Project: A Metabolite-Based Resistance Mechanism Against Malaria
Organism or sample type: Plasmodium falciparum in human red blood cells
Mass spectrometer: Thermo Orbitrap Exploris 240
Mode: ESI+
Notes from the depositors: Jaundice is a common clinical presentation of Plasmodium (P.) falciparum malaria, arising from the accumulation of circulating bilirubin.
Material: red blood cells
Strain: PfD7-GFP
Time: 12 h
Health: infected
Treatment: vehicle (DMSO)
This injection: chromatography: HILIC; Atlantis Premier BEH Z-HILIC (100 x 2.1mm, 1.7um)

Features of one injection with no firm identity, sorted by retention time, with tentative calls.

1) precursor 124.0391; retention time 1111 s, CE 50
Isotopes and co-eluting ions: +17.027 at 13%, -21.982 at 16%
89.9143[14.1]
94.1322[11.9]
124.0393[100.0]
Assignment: Composition C6H6NO2+; not identified further. This scan alone may not settle the call.

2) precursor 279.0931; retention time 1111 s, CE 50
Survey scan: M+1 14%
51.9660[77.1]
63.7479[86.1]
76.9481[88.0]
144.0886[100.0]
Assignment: Ion formula probably C18H16OP+. This scan alone may not settle the call. Much of the strong signal is not assigned to this ion.

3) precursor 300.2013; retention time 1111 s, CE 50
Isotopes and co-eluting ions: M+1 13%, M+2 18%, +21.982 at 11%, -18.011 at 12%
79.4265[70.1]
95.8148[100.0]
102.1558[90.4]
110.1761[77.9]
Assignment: Composition C12H30NO7+; not identified further. This scan alone may not settle the call. Much of the strong signal is not assigned to this ion.

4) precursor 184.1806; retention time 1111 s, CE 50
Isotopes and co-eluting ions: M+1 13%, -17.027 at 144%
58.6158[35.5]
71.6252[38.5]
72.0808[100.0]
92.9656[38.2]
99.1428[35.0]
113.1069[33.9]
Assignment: Likely formula C10H21N3 ([M+H]+, ion C10H22N3+). Much of the strong signal is not assigned to this ion.

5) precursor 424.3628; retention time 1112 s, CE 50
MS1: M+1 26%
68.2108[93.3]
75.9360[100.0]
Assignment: Ion formula probably C22H50NO6+. This scan alone may not settle the call. Much of the strong signal is not assigned to this ion.

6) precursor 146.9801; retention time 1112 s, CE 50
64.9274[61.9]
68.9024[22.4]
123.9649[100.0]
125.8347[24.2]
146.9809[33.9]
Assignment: Likely inorganic or metal-containing ion.

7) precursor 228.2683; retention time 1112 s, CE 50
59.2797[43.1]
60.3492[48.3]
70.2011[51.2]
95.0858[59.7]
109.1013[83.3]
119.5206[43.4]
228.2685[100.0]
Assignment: Ion formula probably C15H34N+. The spectrum may be mixed.

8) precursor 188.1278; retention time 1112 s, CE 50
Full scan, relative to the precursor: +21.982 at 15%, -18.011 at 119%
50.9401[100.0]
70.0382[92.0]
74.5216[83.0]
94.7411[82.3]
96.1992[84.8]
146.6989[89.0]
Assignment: Composition C9H18NO3+; not identified further. This scan alone may not settle the call. Much of the strong signal is not assigned to this ion.
